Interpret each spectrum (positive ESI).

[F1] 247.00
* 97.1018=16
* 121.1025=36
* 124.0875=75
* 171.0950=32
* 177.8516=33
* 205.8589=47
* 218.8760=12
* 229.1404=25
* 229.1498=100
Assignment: Reads as inorganic or metal-containing ion. This scan alone may not settle the call. Estimated probability 0.78. Observed at 15.7 min.

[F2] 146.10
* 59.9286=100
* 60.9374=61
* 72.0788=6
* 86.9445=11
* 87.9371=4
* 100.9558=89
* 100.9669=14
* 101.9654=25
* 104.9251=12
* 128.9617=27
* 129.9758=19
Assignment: Reads as inorganic or metal-containing ion. Estimated probability 0.80. Observed at 15.7 min.

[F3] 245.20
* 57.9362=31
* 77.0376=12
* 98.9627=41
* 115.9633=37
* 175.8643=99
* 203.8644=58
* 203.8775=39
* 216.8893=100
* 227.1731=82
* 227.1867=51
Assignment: Reads as inorganic or metal-containing ion. Estimated probability 0.80. Observed at 15.7 min.

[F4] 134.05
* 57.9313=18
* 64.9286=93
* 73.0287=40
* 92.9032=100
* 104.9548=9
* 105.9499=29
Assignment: Reads as inorganic or metal-containing ion. Estimated probability 0.80. Observed at 15.7 min.

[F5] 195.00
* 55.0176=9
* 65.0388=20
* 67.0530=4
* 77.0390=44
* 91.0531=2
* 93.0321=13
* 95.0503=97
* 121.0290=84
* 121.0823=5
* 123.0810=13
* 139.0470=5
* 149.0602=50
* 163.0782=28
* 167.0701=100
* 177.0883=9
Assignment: No formula scored well. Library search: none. Observed at 15.7 min.

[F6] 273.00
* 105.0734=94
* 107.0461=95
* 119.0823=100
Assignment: Reads as inorganic or metal-containing ion. This scan alone may not settle the call. Estimated probability 0.78. Observed at 15.7 min.

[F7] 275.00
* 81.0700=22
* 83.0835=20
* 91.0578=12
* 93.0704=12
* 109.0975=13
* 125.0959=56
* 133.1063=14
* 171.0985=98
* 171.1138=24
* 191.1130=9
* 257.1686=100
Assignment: No formula scored well. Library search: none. Observed at 15.7 min.

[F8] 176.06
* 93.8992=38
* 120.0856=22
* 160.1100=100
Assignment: Reads as inorganic or metal-containing ion. This scan alone may not settle the call. Estimated probability 0.78. Observed at 15.7 min.

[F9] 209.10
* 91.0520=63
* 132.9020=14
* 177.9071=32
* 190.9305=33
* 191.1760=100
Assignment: Reads as inorganic or metal-containing ion. This scan alone may not settle the call. Estimated probability 0.78. Observed at 15.7 min.

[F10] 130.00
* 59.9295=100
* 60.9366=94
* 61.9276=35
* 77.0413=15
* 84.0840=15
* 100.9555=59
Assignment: Reads as inorganic or metal-containing ion. Estimated probability 0.80. Observed at 15.7 min.

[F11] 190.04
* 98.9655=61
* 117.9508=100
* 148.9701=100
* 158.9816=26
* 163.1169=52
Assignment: Reads as inorganic or metal-containing ion. This scan alone may not settle the call. Estimated probability 0.78. Observed at 15.7 min.

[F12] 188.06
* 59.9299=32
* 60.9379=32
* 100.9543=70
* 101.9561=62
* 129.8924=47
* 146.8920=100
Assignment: Reads as inorganic or metal-containing ion. Estimated probability 0.80. Observed at 15.7 min.

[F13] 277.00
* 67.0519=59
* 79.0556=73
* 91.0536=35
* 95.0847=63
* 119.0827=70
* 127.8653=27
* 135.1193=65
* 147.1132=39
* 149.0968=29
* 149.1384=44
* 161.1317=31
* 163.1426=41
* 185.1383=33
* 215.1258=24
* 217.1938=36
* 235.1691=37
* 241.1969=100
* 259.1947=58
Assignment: No formula scored well. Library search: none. Observed at 15.7 min.

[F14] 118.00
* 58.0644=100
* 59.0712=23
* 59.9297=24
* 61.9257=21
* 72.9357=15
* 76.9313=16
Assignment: Reads as inorganic or metal-containing ion. This scan alone may not settle the call. Estimated probability 0.78. Observed at 15.7 min.

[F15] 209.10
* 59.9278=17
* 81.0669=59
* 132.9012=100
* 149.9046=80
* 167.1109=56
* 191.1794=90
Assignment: Reads as inorganic or metal-containing ion. This scan alone may not settle the call. Estimated probability 0.78. Observed at 15.7 min.

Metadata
Organism or sample type: Mus musculus
Instrument: ABI Sciex 5600 TripleTOF
Preparation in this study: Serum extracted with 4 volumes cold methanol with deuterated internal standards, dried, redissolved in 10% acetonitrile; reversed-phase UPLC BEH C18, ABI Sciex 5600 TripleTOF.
Material: serum
Treatment: none (chow diet)
Genotype: wild type
Sample: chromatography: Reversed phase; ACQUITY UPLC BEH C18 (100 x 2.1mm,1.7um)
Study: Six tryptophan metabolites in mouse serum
